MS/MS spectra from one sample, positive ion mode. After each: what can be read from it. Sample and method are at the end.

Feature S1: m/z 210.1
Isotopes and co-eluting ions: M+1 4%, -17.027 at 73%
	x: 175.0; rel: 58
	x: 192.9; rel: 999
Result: The ion is C6H12NO7+. This scan alone may not settle the call. Observed at 10.0 min. Energy setting: 35.

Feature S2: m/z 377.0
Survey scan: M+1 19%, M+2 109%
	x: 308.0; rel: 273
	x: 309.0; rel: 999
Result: Reads as inorganic or metal-containing ion. This scan alone may not settle the call. Confidence 0.78. Observed at 9.1 min. Energy setting: 35.

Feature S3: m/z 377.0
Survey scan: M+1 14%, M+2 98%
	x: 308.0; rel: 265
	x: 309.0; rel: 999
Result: Reads as inorganic or metal-containing ion. This scan alone may not settle the call. Confidence 0.78. Observed at 9.1 min. Energy setting: 35.

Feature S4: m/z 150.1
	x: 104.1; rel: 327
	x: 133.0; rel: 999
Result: The ion is C5H12NO2S+. This scan alone may not settle the call. Observed at 9.9 min. Energy setting: 35.

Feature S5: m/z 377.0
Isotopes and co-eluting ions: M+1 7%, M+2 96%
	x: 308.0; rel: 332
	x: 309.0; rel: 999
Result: Reads as inorganic or metal-containing ion. This scan alone may not settle the call. Confidence 0.78. Observed at 9.8 min. Energy setting: 35.

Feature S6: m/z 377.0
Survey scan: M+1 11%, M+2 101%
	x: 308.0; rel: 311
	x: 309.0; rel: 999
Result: Reads as inorganic or metal-containing ion. This scan alone may not settle the call. Confidence 0.78. Observed at 9.7 min. Energy setting: 35.

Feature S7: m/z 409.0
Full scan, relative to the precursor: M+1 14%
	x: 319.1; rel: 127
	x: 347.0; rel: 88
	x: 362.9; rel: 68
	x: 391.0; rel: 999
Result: Reads as inorganic or metal-containing ion. This scan alone may not settle the call. Confidence 0.78. Observed at 9.3 min. Energy setting: 35.

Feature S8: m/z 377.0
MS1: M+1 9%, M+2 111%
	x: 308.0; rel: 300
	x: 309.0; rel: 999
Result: Reads as inorganic or metal-containing ion. This scan alone may not settle the call. Confidence 0.78. Observed at 9.7 min. Energy setting: 35.

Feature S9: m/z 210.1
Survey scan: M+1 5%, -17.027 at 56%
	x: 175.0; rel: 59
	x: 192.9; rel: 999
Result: Tentative composition C6H12NO7+. Another ion of the same compound would help confirm this. Observed at 10.0 min. Energy setting: 35.

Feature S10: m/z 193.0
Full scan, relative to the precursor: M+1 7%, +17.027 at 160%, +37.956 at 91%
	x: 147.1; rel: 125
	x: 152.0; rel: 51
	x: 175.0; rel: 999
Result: Reads as inorganic or metal-containing ion. This scan alone may not settle the call. Confidence 0.78. Observed at 9.3 min. Energy setting: 35.

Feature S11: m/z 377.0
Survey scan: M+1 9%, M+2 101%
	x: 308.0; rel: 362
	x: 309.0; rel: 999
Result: Reads as inorganic or metal-containing ion. This scan alone may not settle the call. Confidence 0.78. Observed at 9.0 min. Energy setting: 35.

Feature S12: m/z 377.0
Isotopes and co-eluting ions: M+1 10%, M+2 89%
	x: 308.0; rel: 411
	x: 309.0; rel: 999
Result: Reads as inorganic or metal-containing ion. This scan alone may not settle the call. Confidence 0.78. Observed at 9.8 min. Energy setting: 35.

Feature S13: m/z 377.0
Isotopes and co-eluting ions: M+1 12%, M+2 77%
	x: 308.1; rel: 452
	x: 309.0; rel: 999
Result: Reads as inorganic or metal-containing ion. This scan alone may not settle the call. Confidence 0.78. Observed at 9.9 min. Energy setting: 35.

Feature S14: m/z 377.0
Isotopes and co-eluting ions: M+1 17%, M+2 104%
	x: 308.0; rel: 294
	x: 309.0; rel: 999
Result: Reads as inorganic or metal-containing ion. This scan alone may not settle the call. Confidence 0.78. Observed at 9.8 min. Energy setting: 35.

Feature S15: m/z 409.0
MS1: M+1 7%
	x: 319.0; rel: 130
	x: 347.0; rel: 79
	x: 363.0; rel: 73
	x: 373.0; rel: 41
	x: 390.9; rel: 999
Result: Reads as inorganic or metal-containing ion. This scan alone may not settle the call. Confidence 0.78. Observed at 10.0 min. Energy setting: 35.

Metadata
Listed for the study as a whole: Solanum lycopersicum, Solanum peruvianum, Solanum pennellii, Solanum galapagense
Acquired on: LTQ-FT (Thermo Fisher Scientific)
Sample metadata: organism: Solanum habrochaites; cultivar: LA1777; tissue: fruit
Dataset: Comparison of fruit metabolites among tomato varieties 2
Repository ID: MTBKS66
